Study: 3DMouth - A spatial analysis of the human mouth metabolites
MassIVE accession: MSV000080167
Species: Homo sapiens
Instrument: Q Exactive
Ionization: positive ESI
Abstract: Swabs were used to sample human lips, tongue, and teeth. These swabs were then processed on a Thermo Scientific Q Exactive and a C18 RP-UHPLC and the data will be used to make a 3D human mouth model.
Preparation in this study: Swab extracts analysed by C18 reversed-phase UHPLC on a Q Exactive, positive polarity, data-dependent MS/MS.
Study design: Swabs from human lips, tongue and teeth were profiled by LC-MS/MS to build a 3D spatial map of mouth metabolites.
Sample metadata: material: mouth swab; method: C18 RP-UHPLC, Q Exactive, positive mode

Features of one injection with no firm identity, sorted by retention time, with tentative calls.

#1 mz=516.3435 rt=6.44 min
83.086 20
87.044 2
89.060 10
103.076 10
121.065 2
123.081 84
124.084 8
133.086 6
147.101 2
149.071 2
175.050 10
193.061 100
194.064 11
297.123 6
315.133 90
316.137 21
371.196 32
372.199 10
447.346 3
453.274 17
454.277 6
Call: Low-mass fragments fit 89.060 C4H9O2+, 83.086 C6H11+. Ranked ion formulas (unconfirmed): C29H46N3O5+ (score 0.14, explains 77%). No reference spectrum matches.

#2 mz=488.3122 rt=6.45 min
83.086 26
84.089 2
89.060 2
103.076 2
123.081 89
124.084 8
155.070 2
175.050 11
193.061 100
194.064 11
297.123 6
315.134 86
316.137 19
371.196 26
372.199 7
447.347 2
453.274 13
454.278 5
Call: C27H42N3O5+; most likely C27H38N2O5 as [M+NH4]+. No structure assigned. Confidence 0.89.
Peak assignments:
m/z 83.086 C6H11+
m/z 123.081 C8H11O+
m/z 175.050 C9H7N2O2+
m/z 193.061 C9H9N2O3+
m/z 315.134 C17H19N2O4+
m/z 371.196 C21H27N2O4+
m/z 453.274 C27H37N2O4+ (loss of H2O + NH3)

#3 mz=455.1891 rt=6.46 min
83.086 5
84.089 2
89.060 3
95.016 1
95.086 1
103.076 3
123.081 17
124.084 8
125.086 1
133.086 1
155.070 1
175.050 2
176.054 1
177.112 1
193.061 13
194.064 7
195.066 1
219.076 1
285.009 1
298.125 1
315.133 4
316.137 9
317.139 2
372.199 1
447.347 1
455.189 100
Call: The ion is C20H32NaO10+. Another ion of the same compound would help confirm this.

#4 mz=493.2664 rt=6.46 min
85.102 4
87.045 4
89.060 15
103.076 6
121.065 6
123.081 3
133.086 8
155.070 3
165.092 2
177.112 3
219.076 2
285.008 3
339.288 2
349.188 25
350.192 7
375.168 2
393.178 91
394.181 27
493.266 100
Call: C27H38N2NaO5+; most likely C27H38N2O5 as [M+Na]+. No structure assigned. Another ion of the same compound would help confirm this. Confidence 0.83.
Peak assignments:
m/z 85.102 C6H13+
m/z 87.045 C4H7O2+
m/z 103.076 C5H11O2+
m/z 121.065 C8H9O+
m/z 349.188 C20H26N2NaO2+
m/z 393.178 C21H26N2NaO4+
m/z 493.266 C27H38N2NaO5+ precursor

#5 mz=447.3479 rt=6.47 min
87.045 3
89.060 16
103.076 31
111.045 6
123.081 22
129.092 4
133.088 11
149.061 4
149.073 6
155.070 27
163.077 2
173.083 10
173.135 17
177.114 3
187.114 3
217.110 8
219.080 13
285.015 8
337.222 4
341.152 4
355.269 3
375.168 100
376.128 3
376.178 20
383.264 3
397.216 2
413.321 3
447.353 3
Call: Tentative composition C28H47O4+. A better scan would help confirm this. Much of the strong signal is not assigned to this ion.

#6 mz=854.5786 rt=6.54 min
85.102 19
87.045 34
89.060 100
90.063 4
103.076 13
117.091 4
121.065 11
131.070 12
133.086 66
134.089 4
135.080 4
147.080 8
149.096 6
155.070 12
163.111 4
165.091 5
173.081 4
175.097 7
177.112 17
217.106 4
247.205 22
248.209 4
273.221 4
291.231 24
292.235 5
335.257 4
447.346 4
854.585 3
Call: [M+NH4]+ of C43H80O15; a weak lead is CCCCCCCCCc1ccc(OCCOCCOCCOCCOCCOCCOCCOCCOCCOCCOCCOCCOCCOCCO)cc1 or something close to it. Confidence 0.51.
Peak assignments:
m/z 85.102 C6H13+
m/z 87.045 C4H7O2+
m/z 89.060 C4H9O2+
m/z 103.076 C5H11O2+
m/z 121.065 C8H9O+
m/z 131.070 C6H11O3+
m/z 147.080 C10H11O+
m/z 149.096 C10H13O+
m/z 165.091 C10H13O2+
m/z 173.081 C8H13O4+
m/z 175.097 C8H15O4+
m/z 177.112 C8H17O4+
m/z 247.205 C17H27O+
m/z 273.221 C19H29O+
m/z 291.231 C19H31O2+
m/z 447.346 C28H47O4+
m/z 854.585 C43H84NO15+ precursor

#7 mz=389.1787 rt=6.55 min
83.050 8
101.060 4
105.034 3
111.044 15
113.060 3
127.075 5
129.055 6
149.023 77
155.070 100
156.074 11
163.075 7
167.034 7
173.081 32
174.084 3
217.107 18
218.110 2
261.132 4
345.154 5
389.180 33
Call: Tentative composition C18H29O9+. Possibly formed in the source. Confidence 0.85.
Peak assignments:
m/z 83.050 C5H7O+
m/z 111.044 C6H7O2+
m/z 127.075 C7H11O2+
m/z 129.055 C6H9O3+
m/z 149.023 C8H5O3+
m/z 163.075 C10H11O2+
m/z 167.034 C8H7O4+
m/z 173.081 C8H13O4+
m/z 217.107 C10H17O5+
m/z 345.154 C16H25O8+ (loss of C2H4O)
m/z 389.180 C18H29O9+ precursor

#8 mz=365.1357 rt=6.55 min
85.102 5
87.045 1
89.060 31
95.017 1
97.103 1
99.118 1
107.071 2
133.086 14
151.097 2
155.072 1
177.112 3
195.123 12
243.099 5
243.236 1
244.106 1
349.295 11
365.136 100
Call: [M+Na]+ of C20H22O5; a weak lead is Di(propylene glycol) dibenzoate, CC(COCC(C)OC(=O)c1ccccc1)OC(=O)c1ccccc1 or something close to it. Confidence 0.58.
Structure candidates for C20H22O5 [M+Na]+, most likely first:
Di(propylene glycol) dibenzoate, CC(COCC(C)OC(=O)c1ccccc1)OC(=O)c1ccccc1, p=0.13
3-(3-benzoyloxypropoxy)propyl benzoate, O=C(OCCCOCCCOC(=O)c1ccccc1)c1ccccc1, p=0.05
none of these, p=0.82
Peak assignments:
m/z 85.102 C6H13+
m/z 107.071 C4H11O3+
m/z 151.097 C6H15O4+
m/z 243.099 C13H16NaO3+
m/z 365.136 C20H22NaO5+ precursor

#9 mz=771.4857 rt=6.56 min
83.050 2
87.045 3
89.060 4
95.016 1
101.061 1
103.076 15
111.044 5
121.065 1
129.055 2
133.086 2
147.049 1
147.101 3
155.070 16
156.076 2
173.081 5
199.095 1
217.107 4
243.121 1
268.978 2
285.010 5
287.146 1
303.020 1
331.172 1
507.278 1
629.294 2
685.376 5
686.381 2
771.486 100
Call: Tentative composition C39H72NaO13+. Another ion of the same compound would help confirm this. Confidence 0.62.
Peak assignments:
m/z 83.050 C5H7O+
m/z 87.045 C4H7O2+
m/z 89.060 C4H9O2+
m/z 103.076 C5H11O2+
m/z 111.044 C6H7O2+
m/z 121.065 C8H9O+
m/z 129.055 C6H9O3+
m/z 147.101 C7H15O3+
m/z 173.081 C8H13O4+
m/z 199.095 C8H16NaO4+
m/z 217.107 C10H17O5+
m/z 243.121 C10H20NaO5+
m/z 268.978 C6H5O12+
m/z 285.010 C7H9O12+
m/z 287.146 C12H24NaO6+
m/z 685.376 C33H58NaO13+ (loss of C6H14)
m/z 771.486 C39H72NaO13+ precursor

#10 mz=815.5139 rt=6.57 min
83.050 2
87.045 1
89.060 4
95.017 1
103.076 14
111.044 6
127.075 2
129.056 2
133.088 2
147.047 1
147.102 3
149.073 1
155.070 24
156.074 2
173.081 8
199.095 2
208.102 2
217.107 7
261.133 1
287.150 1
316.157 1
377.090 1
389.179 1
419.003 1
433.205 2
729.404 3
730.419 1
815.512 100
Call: C41H76NaO14+; most likely C41H76O14 as [M+Na]+. No structure assigned. Another ion of the same compound would help confirm this. Confidence 0.72.
Peak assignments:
m/z 83.050 C5H7O+
m/z 87.045 C4H7O2+
m/z 89.060 C4H9O2+
m/z 103.076 C5H11O2+
m/z 111.044 C6H7O2+
m/z 127.075 C7H11O2+
m/z 147.102 C7H15O3+
m/z 173.081 C8H13O4+
m/z 199.095 C8H16NaO4+
m/z 217.107 C10H17O5+
m/z 287.150 C14H23O6+
m/z 729.404 C35H62NaO14+ (loss of C6H14)
m/z 815.512 C41H76NaO14+ precursor

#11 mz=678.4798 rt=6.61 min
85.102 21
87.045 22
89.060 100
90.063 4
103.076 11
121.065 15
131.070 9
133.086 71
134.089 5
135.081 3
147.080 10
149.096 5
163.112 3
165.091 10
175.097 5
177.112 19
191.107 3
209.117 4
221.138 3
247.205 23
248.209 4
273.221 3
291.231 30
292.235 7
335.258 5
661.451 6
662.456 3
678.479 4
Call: [M+NH4]+ of C35H64O11; a weak lead is CCCCCCCCCc1ccc(OCCOCCOCCOCCOCCOCCOCCOCCOCCOCCO)cc1 or something close to it. Confidence 0.52.
Structure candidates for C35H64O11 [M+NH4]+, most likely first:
CCCCCCCCCc1ccc(OCCOCCOCCOCCOCCOCCOCCOCCOCCOCCO)cc1, p=0.18
CCCCCCC(C)(C)c1ccc(OCCOCCOCCOCCOCCOCCOCCOCCOCCOCCO)cc1, p=0.14
CC(C)CC(C)CC(C)c1ccc(OCCOCCOCCOCCOCCOCCOCCOCCOCCOCCO)cc1, p=0.06
none of these, p=0.62
Peak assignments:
m/z 85.102 C6H13+
m/z 87.045 C4H7O2+
m/z 89.060 C4H9O2+
m/z 103.076 C5H11O2+
m/z 121.065 C8H9O+
m/z 131.070 C6H11O3+
m/z 147.080 C10H11O+
m/z 149.096 C10H13O+
m/z 165.091 C10H13O2+
m/z 175.097 C8H15O4+
m/z 177.112 C8H17O4+
m/z 209.117 C12H17O3+
m/z 247.205 C17H27O+
m/z 291.231 C19H31O2+
m/z 335.258 C21H35O3+
m/z 661.451 C35H65O11+ (loss of NH3)
m/z 678.479 C35H68NO11+ precursor

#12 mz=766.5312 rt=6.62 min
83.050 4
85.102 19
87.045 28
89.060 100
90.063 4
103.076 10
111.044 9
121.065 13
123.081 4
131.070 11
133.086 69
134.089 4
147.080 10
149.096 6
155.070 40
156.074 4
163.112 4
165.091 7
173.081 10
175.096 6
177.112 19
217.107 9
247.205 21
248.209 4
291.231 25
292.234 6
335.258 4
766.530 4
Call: [M+NH4]+ of C39H72O13; a weak lead is CCCCCCCCCc1ccc(OCCOCCOCCOCCOCCOCCOCCOCCOCCOCCOCCOCCO)cc1 or something close to it. Confidence 0.52.
Structure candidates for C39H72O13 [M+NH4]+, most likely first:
CCCCCCCCCc1ccc(OCCOCCOCCOCCOCCOCCOCCOCCOCCOCCOCCOCCO)cc1, p=0.33
CCCCCCC(C)(C)c1ccc(OCCOCCOCCOCCOCCOCCOCCOCCOCCOCCOCCOCCO)cc1, p=0.04
none of these, p=0.63
Peak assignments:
m/z 85.102 C6H13+
m/z 87.045 C4H7O2+
m/z 89.060 C4H9O2+
m/z 103.076 C5H11O2+
m/z 111.044 C6H7O2+
m/z 121.065 C8H9O+
m/z 131.070 C6H11O3+
m/z 147.080 C10H11O+
m/z 149.096 C10H13O+
m/z 163.112 C11H15O+
m/z 165.091 C10H13O2+
m/z 173.081 C8H13O4+
m/z 175.096 C8H15O4+
m/z 177.112 C8H17O4+
m/z 217.107 C10H17O5+
m/z 247.205 C17H27O+
m/z 291.231 C19H31O2+
m/z 335.258 C21H35O3+
m/z 766.530 C39H76NO13+ precursor

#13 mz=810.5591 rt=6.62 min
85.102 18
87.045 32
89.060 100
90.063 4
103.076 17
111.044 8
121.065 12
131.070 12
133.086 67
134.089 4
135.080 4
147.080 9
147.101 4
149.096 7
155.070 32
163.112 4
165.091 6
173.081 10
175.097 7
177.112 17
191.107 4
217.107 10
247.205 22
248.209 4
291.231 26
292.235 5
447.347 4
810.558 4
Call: [M+NH4]+ of C41H76O14; a weak lead is CCCCCCCCCc1ccc(OCCOCCOCCOCCOCCOCCOCCOCCOCCOCCOCCOCCOCCO)cc1 or something close to it. Confidence 0.51.
Structure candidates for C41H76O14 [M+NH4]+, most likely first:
CCCCCCCCCc1ccc(OCCOCCOCCOCCOCCOCCOCCOCCOCCOCCOCCOCCOCCO)cc1, p=0.10
CCCCCCC(C)(C)c1ccc(OCCOCCOCCOCCOCCOCCOCCOCCOCCOCCOCCOCCOCCO)cc1, p=0.03
none of these, p=0.87
Peak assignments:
m/z 85.102 C6H13+
m/z 87.045 C4H7O2+
m/z 89.060 C4H9O2+
m/z 103.076 C5H11O2+
m/z 111.044 C6H7O2+
m/z 121.065 C8H9O+
m/z 131.070 C6H11O3+
m/z 147.080 C10H11O+
m/z 149.096 C10H13O+
m/z 165.091 C10H13O2+
m/z 173.081 C8H13O4+
m/z 175.097 C8H15O4+
m/z 177.112 C8H17O4+
m/z 217.107 C10H17O5+
m/z 247.205 C17H27O+
m/z 291.231 C19H31O2+
m/z 810.558 C41H80NO14+ precursor

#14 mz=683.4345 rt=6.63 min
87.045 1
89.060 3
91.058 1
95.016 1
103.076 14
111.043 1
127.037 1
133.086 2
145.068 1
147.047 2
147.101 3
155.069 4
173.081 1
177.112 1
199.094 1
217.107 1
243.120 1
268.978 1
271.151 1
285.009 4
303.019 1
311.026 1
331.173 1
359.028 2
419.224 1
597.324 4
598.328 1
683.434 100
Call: Tentative composition C35H64NaO11+. Another ion of the same compound would help confirm this. Confidence 0.60.
Peak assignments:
m/z 87.045 C4H7O2+
m/z 89.060 C4H9O2+
m/z 103.076 C5H11O2+
m/z 111.043 C4H8NaO2+
m/z 127.037 C4H8NaO3+
m/z 147.101 C7H15O3+
m/z 173.081 C8H13O4+
m/z 177.112 C8H17O4+
m/z 199.094 C8H16NaO4+
m/z 217.107 C10H17O5+
m/z 243.120 C10H20NaO5+
m/z 271.151 C12H24NaO5+
m/z 331.173 C14H28NaO7+
m/z 419.224 C18H36NaO9+
m/z 597.324 C29H50NaO11+ (loss of C6H14)
m/z 683.434 C35H64NaO11+ precursor

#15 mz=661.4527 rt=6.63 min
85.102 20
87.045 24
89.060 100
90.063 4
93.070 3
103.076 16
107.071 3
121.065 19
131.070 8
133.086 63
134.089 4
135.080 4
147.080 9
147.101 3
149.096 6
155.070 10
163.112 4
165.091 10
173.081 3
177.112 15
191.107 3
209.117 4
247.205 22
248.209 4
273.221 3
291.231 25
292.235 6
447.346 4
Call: [M+H]+ of C35H64O11; a weak lead is CCCCCCCCCc1ccc(OCCOCCOCCOCCOCCOCCOCCOCCOCCOCCO)cc1 or something close to it. Confidence 0.52.
Structure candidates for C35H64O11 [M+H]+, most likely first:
CCCCCCCCCc1ccc(OCCOCCOCCOCCOCCOCCOCCOCCOCCOCCO)cc1, p=0.28
CC(C)C(C)CC(C)(C)c1ccc(OCCOCCOCCOCCOCCOCCOCCOCCOCCOCCO)cc1, p=0.07
CCCCCCC(C)(C)c1ccc(OCCOCCOCCOCCOCCOCCOCCOCCOCCOCCO)cc1, p=0.03
CCC(C)CCC(CC)c1ccc(OCCOCCOCCOCCOCCOCCOCCOCCOCCOCCO)cc1, p=0.03
CC(C)CCCCCCc1ccc(OCCOCCOCCOCCOCCOCCOCCOCCOCCOCCO)cc1, p=0.03
none of these, p=0.56
Peak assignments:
m/z 85.102 C6H13+
m/z 87.045 C4H7O2+
m/z 89.060 C4H9O2+
m/z 103.076 C5H11O2+
m/z 121.065 C8H9O+
m/z 131.070 C6H11O3+
m/z 147.080 C10H11O+
m/z 149.096 C10H13O+
m/z 163.112 C11H15O+
m/z 165.091 C10H13O2+
m/z 177.112 C8H17O4+
m/z 247.205 C17H27O+
m/z 291.231 C19H31O2+

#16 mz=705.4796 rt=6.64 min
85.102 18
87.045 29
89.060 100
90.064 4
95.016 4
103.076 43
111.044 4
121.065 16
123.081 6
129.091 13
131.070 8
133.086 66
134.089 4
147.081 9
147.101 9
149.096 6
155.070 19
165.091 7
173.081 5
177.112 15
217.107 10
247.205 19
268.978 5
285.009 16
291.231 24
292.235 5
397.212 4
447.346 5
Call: [M+H]+ of C37H68O12; a weak lead is CCCCCCCCCc1ccc(OCCOCCOCCOCCOCCOCCOCCOCCOCCOCCOCCO)cc1 or something close to it. Confidence 0.52.
Structure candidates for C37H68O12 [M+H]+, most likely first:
CCCCCCCCCc1ccc(OCCOCCOCCOCCOCCOCCOCCOCCOCCOCCOCCO)cc1, p=0.38
CCCCCCC(C)(C)c1ccc(OCCOCCOCCOCCOCCOCCOCCOCCOCCOCCOCCO)cc1, p=0.04
CCC(C)CCC(CC)c1ccc(OCCOCCOCCOCCOCCOCCOCCOCCOCCOCCOCCO)cc1, p=0.03
none of these, p=0.55
Peak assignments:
m/z 85.102 C6H13+
m/z 87.045 C4H7O2+
m/z 89.060 C4H9O2+
m/z 103.076 C5H11O2+
m/z 121.065 C8H9O+
m/z 123.081 C8H11O+
m/z 129.091 C7H13O2+
m/z 131.070 C6H11O3+
m/z 147.081 C10H11O+
m/z 147.101 C7H15O3+
m/z 149.096 C10H13O+
m/z 165.091 C10H13O2+
m/z 173.081 C8H13O4+
m/z 177.112 C8H17O4+
m/z 217.107 C10H17O5+
m/z 247.205 C17H27O+
m/z 268.978 C6H5O12+
m/z 285.009 C7H9O12+
m/z 291.231 C19H31O2+

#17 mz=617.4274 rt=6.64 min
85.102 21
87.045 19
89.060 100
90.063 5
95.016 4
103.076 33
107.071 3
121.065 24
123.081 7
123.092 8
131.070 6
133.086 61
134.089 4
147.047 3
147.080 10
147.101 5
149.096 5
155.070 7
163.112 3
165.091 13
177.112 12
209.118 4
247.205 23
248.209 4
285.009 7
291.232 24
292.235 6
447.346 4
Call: [M+H]+ of C33H60O10; a weak lead is Nonoxynol-9, CCCCCCCCCc1ccc(OCCOCCOCCOCCOCCOCCOCCOCCOCCO)cc1 or something close to it. Confidence 0.65.
Peak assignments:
m/z 85.102 C6H13+
m/z 87.045 C4H7O2+
m/z 89.060 C4H9O2+
m/z 103.076 C5H11O2+
m/z 121.065 C8H9O+
m/z 123.081 C8H11O+
m/z 131.070 C6H11O3+
m/z 147.080 C10H11O+
m/z 147.101 C7H15O3+
m/z 149.096 C10H13O+
m/z 165.091 C10H13O2+
m/z 177.112 C8H17O4+
m/z 209.118 C12H17O3+
m/z 247.205 C17H27O+
m/z 291.232 C19H31O2+

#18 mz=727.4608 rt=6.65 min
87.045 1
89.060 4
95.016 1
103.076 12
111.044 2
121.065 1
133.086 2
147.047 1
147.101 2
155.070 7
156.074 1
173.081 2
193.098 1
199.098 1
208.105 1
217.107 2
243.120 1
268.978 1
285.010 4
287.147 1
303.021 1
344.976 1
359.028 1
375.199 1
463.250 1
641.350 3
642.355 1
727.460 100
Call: C37H68NaO12+; most likely C37H68O12 as [M+Na]+. No structure assigned. Confidence 0.81.
Peak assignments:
m/z 87.045 C4H7O2+
m/z 89.060 C4H9O2+
m/z 103.076 C5H11O2+
m/z 111.044 C6H7O2+
m/z 121.065 C8H9O+
m/z 147.101 C7H15O3+
m/z 173.081 C8H13O4+
m/z 199.098 C10H15O4+
m/z 243.120 C10H20NaO5+
m/z 268.978 C6H5O12+
m/z 285.010 C7H9O12+
m/z 287.147 C12H24NaO6+
m/z 463.250 C20H40NaO10+
m/z 641.350 C31H54NaO12+ (loss of C6H14)
m/z 727.460 C37H68NaO12+ precursor

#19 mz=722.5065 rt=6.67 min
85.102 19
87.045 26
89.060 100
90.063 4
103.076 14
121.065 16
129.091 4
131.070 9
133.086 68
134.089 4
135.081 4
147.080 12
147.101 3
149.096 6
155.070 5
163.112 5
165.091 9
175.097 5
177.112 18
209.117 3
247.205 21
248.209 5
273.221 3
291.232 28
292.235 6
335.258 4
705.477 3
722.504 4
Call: [M+NH4]+ of C37H68O12; a weak lead is CCCCCCCCCc1ccc(OCCOCCOCCOCCOCCOCCOCCOCCOCCOCCOCCO)cc1 or something close to it. Confidence 0.52.
Structure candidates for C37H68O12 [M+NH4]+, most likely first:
CCCCCCCCCc1ccc(OCCOCCOCCOCCOCCOCCOCCOCCOCCOCCOCCO)cc1, p=0.34
CCCCCCC(C)(C)c1ccc(OCCOCCOCCOCCOCCOCCOCCOCCOCCOCCOCCO)cc1, p=0.09
CCC(C)CCC(CC)c1ccc(OCCOCCOCCOCCOCCOCCOCCOCCOCCOCCOCCO)cc1, p=0.04
none of these, p=0.53
Peak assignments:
m/z 85.102 C6H13+
m/z 87.045 C4H7O2+
m/z 89.060 C4H9O2+
m/z 103.076 C5H11O2+
m/z 121.065 C8H9O+
m/z 129.091 C7H13O2+
m/z 131.070 C6H11O3+
m/z 135.081 C9H11O+
m/z 147.080 C10H11O+
m/z 149.096 C10H13O+
m/z 163.112 C11H15O+
m/z 165.091 C10H13O2+
m/z 175.097 C8H15O4+
m/z 177.112 C8H17O4+
m/z 247.205 C17H27O+
m/z 291.232 C19H31O2+
m/z 335.258 C21H35O3+
m/z 722.504 C37H72NO12+ precursor
